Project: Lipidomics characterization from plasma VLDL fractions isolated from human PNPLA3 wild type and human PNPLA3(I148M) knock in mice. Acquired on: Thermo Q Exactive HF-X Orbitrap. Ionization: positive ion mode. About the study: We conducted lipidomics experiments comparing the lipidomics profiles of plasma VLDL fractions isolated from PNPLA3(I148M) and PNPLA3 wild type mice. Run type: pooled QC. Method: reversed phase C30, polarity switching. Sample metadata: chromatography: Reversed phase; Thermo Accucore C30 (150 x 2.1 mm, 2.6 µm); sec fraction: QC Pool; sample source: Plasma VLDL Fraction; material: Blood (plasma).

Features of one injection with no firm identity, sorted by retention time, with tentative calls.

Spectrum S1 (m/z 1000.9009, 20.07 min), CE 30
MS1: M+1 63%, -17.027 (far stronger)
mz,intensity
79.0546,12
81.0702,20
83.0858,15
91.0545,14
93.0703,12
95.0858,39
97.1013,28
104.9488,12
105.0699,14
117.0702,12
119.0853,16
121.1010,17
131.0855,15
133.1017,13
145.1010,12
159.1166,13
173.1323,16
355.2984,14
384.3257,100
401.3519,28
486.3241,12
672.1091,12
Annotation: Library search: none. Formula: undetermined. Low-mass fragments fit 173.1323 C13H17+, 159.1166 C12H15+, 145.1010 C11H13+, 133.1017 C10H13+, 131.0855 C10H11+, 121.1010 C9H13+, 119.0853 C9H11+, 117.0702 C9H9+, 105.0699 C8H9+, 97.1013 C7H13+, 95.0858 C7H11+, 93.0703 C7H9+, 91.0545 C7H7+, 83.0858 C6H11+, 81.0702 C6H9+, 79.0546 C6H7+.

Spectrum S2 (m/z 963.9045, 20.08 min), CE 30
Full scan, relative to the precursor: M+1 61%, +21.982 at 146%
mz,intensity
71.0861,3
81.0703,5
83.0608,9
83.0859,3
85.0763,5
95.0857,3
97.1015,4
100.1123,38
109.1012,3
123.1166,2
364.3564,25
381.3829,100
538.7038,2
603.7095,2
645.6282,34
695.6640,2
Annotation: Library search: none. Formula: undetermined. Low-mass fragments fit 100.1123 C6H14N+, 85.0763 C4H9N2+, 83.0608 C4H7N2+, 81.0703 C6H9+.

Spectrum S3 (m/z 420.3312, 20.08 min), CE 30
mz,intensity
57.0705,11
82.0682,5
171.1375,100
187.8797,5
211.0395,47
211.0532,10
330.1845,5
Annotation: Likely Triethylene glycol bis(2-ethylhexanoate), CCCCC(CC)C(=O)OCCOCCOCCOC(=O)C(CC)CCCC or a close isomer (C22H42O6, [M+NH4]+).
Fragment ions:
m/z 171.1375 C10H19O2+
m/z 57.0705 C4H9+
Candidates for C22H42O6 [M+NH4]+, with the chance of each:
Triethylene glycol bis(2-ethylhexanoate), CCCCC(CC)C(=O)OCCOCCOCCOC(=O)C(CC)CCCC: 0.25
2-[2-(2-octanoyloxyethoxy)ethoxy]ethyl octanoate, CCCCCCCC(=O)OCCOCCOCCOC(=O)CCCCCCC: 0.03
CCCC(CCC)C(=O)OCCOCCOCCOC(=O)C(CCC)CCC (in silico): 0.03
none of these: 0.69

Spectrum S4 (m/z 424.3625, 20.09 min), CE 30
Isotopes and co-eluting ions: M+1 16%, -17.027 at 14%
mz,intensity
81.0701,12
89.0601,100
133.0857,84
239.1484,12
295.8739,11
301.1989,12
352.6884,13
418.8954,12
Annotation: Likely Laureth-5, CCCCCCCCCCCCOCCOCCOCCOCCOCCO or a close isomer (C22H46O6, [M+NH4]+). Likely class: Organooxygen compounds.
Fragment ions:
m/z 239.1484 C10H23O6+
m/z 81.0701 C6H9+
Candidates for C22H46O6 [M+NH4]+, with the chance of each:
Laureth-5, CCCCCCCCCCCCOCCOCCOCCOCCOCCO: 0.34
CCCCCCCCCCC(C)OCCOCCOCCOCCOCCO: 0.06
none of these: 0.60

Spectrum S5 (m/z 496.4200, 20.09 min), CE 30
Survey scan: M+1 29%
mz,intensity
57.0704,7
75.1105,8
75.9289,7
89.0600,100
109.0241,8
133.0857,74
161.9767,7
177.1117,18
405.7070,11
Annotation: Tentatively 3,6,9,12,15,18-Hexaoxadotriacontan-1-ol, CCCCCCCCCCCCCCOCCOCCOCCOCCOCCOCCO or a related isomer (C26H54O7, [M+NH4]+). Likely class: Organooxygen compounds.
Fragment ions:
m/z 57.0704 C4H9+
Candidates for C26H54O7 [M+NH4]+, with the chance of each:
3,6,9,12,15,18-Hexaoxadotriacontan-1-ol, CCCCCCCCCCCCCCOCCOCCOCCOCCOCCOCCO: 0.28
none of these: 0.72

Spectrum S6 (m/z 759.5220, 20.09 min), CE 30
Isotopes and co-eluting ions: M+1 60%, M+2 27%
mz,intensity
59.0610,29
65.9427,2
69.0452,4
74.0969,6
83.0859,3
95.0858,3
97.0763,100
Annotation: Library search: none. Formula: undetermined. Low-mass fragments fit 97.0763 C5H9N2+, 74.0969 C4H12N+.

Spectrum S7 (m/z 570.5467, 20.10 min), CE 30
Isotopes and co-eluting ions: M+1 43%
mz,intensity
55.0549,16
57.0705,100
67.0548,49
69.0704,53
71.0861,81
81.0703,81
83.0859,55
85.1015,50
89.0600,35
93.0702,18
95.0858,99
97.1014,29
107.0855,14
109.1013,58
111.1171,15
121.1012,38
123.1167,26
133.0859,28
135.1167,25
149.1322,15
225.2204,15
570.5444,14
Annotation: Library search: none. Formula: undetermined. Low-mass fragments fit 149.1322 C11H17+, 135.1167 C10H15+, 133.0859 C6H13O3+, 123.1167 C9H15+, 121.1012 C9H13+, 111.1171 C8H15+, 109.1013 C8H13+, 107.0855 C8H11+, 97.1014 C7H13+, 95.0858 C7H11+, 93.0702 C7H9+, 89.0600 C4H9O2+, 85.1015 C6H13+, 83.0859 C6H11+, 81.0703 C6H9+, 71.0861 C5H11+, 69.0704 C5H9+, 67.0548 C5H7+. Commonly read as 133.0859 (polyethylene glycol unit), 89.0600 (polyethylene glycol unit), though other structures fit.

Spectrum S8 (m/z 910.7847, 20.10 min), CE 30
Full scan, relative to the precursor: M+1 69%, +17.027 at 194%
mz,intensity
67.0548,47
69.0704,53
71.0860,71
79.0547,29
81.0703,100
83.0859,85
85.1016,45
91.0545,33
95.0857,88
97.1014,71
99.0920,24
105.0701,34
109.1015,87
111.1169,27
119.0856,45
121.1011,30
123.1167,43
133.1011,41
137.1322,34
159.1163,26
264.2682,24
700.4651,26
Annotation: Ion formula probably C58H104NO6+. Likely class: Glycerolipids.
Fragment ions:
m/z 264.2682 C18H34N+
m/z 159.1163 C12H15+
m/z 137.1322 C10H17+
m/z 133.1011 C10H13+
m/z 123.1167 C9H15+
m/z 121.1011 C9H13+
m/z 119.0856 C9H11+
m/z 111.1169 C8H15+
m/z 109.1015 C8H13+
m/z 105.0701 C8H9+
m/z 97.1014 C7H13+
m/z 95.0857 C7H11+
m/z 91.0545 C7H7+
m/z 85.1016 C6H13+
m/z 83.0859 C6H11+
m/z 81.0703 C6H9+
m/z 79.0547 C6H7+
m/z 71.0860 C5H11+
m/z 69.0704 C5H9+
m/z 67.0548 C5H7+

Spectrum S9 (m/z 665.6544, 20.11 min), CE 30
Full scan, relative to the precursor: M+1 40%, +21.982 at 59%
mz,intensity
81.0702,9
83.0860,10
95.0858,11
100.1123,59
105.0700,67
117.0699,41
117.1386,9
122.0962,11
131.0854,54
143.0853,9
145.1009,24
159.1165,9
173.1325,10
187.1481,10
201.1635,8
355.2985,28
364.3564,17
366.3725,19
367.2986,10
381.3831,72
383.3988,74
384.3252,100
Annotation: Ion C42H85N2O3+, likely [M+H]+ of C42H84N2O3; structure open.
Fragment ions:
m/z 383.3988 C24H51N2O+
m/z 366.3725 C24H48NO+
m/z 201.1635 C15H21+
m/z 187.1481 C14H19+
m/z 173.1325 C13H17+
m/z 159.1165 C12H15+
m/z 145.1009 C11H13+
m/z 143.0853 C11H11+
m/z 131.0854 C10H11+
m/z 122.0962 C8H12N+
m/z 117.1386 C6H17N2+
m/z 117.0699 C9H9+
m/z 105.0700 C8H9+
m/z 100.1123 C6H14N+
m/z 95.0858 C7H11+
m/z 83.0860 C6H11+
m/z 81.0702 C6H9+
Candidates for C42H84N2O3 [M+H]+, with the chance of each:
CCCCCCCCCCCCCCCCCC(=O)NCCCCCCNC(=O)CCCCCCCCCCC(O)CCCCCC (in silico): 0.11
none of these: 0.89

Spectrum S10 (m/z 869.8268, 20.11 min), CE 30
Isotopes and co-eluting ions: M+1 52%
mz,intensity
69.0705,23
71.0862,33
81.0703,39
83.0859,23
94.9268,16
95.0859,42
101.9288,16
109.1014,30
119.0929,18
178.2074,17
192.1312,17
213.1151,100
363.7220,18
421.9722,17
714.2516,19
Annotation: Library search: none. Formula: undetermined. Low-mass fragments fit 109.1014 C8H13+, 95.0859 C7H11+, 83.0859 C6H11+, 81.0703 C6H9+.

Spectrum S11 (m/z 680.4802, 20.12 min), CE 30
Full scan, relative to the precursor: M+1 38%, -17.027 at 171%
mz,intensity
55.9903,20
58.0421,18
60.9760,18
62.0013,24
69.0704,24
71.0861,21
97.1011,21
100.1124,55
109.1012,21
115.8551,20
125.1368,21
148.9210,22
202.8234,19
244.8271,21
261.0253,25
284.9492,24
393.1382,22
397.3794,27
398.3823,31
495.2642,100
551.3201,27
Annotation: Ion formula probably C42H67NO4P+. Another ion of the same compound would help confirm this.

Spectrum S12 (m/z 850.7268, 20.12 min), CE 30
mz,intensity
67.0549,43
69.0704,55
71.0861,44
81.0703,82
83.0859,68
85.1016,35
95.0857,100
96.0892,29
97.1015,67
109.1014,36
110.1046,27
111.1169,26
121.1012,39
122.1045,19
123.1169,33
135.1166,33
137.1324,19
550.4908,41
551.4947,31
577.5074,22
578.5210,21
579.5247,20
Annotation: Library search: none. Formula: undetermined. Low-mass fragments fit 137.1324 C10H17+, 135.1166 C10H15+, 123.1169 C9H15+, 121.1012 C9H13+, 111.1169 C8H15+, 109.1014 C8H13+, 97.1015 C7H13+, 95.0857 C7H11+, 85.1016 C6H13+, 83.0859 C6H11+, 81.0703 C6H9+, 71.0861 C5H11+, 69.0704 C5H9+. The spectrum may be mixed.

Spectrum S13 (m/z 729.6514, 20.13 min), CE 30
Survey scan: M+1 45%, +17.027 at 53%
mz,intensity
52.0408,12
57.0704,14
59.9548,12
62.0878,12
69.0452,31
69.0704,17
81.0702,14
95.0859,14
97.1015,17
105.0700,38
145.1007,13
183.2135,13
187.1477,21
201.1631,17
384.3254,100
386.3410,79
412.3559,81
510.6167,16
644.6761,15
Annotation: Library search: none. Formula candidates: C46H85N2O4+, score 0.15. Low-mass fragments fit 105.0700 C8H9+, 97.1015 C7H13+, 95.0859 C7H11+, 81.0702 C6H9+, 69.0704 C5H9+, 69.0452 C3H5N2+, 57.0704 C4H9+.

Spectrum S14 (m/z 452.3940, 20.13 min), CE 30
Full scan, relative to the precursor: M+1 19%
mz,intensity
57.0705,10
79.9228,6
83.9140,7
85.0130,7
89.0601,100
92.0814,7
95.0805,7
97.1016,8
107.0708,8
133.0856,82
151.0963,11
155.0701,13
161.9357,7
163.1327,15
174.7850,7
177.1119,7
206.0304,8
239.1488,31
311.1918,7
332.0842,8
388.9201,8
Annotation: Tentatively CCCCCCCCCCCCCCOCCOCCOCCOCCOCCO or a related isomer (C24H50O6, [M+NH4]+). Likely class: Organooxygen compounds.
Fragment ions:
m/z 239.1488 C10H23O6+
m/z 163.1327 C8H19O3+
m/z 155.0701 C8H11O3+
m/z 151.0963 C6H15O4+
m/z 107.0708 C4H11O3+
m/z 97.1016 C7H13+
m/z 57.0705 C4H9+
Candidates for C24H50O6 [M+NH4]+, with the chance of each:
CCCCCCCCCCCCCCOCCOCCOCCOCCOCCO: 0.42
none of these: 0.58

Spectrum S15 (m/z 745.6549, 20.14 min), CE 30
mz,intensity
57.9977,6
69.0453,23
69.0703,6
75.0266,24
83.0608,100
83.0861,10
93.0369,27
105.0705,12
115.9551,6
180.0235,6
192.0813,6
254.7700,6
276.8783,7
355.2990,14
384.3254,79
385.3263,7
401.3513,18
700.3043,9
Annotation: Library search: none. Formula: undetermined. Low-mass fragments fit 105.0705 C8H9+, 83.0861 C6H11+, 83.0608 C4H7N2+, 69.0703 C5H9+, 69.0453 C3H5N2+.

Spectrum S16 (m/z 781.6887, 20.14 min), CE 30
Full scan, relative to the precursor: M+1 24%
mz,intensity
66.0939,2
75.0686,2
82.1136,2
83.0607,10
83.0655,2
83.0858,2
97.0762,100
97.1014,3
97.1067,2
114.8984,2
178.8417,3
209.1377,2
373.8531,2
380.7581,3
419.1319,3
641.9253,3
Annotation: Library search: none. Formula: undetermined. Low-mass fragments fit 97.0762 C5H9N2+, 83.0607 C4H7N2+.

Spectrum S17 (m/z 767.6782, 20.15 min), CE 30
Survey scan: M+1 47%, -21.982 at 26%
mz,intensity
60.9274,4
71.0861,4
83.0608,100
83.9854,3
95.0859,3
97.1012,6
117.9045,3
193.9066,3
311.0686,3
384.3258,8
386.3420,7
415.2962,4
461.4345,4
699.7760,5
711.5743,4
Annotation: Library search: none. Formula: undetermined. Low-mass fragments fit 97.1012 C7H13+, 83.0608 C4H7N2+.

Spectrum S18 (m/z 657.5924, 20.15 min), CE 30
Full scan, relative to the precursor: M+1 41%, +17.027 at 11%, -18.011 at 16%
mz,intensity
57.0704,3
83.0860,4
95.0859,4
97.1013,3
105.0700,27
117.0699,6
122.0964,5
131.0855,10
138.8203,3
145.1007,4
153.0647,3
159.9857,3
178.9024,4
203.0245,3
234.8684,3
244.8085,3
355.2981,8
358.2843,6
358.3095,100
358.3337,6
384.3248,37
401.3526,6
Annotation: Ion formula probably C42H77N2O3+.

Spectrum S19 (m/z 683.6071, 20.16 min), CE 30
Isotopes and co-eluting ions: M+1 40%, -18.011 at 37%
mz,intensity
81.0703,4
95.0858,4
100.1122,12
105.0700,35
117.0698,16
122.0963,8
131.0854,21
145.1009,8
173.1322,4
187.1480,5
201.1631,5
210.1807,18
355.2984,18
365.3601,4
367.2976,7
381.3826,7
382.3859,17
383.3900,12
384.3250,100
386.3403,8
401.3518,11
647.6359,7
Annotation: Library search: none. Formula: undetermined. Low-mass fragments fit 145.1009 C11H13+, 131.0854 C10H11+, 122.0963 C8H12N+, 117.0698 C9H9+, 105.0700 C8H9+, 100.1122 C6H14N+.

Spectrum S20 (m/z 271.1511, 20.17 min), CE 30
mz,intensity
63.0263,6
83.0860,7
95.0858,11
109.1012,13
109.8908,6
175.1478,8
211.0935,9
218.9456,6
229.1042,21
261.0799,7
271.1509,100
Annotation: Ion formula probably C10H19N6O3+. The call may need more than this one scan.
Fragment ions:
m/z 271.1509 C10H19N6O3+ precursor
m/z 229.1042 C7H13N6O3+
m/z 211.0935 C7H11N6O2+
m/z 83.0860 C6H11+

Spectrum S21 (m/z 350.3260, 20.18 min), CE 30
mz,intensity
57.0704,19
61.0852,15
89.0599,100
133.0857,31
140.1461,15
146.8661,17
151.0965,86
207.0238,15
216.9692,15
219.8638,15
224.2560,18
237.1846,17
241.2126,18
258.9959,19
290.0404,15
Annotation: Ion C19H44NO4+, likely [M+NH4]+ of C19H40O4; structure open.
Fragment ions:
m/z 151.0965 C6H15O4+
m/z 57.0704 C4H9+
Candidates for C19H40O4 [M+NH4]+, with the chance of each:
2-[2-(2-tridecoxyethoxy)ethoxy]ethanol, CCCCCCCCCCCCCOCCOCCOCCO: 0.46
1-[2-[2-(2-hexoxyethoxy)ethoxy]ethoxy]heptane, CCCCCCCOCCOCCOCCOCCCCCC: 0.03
none of these: 0.51

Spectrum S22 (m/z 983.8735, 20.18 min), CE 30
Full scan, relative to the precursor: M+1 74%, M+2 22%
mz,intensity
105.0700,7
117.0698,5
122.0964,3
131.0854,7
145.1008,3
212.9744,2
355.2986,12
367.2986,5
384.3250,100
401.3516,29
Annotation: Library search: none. Formula: undetermined. Low-mass fragments fit 131.0854 C10H11+, 105.0700 C8H9+.
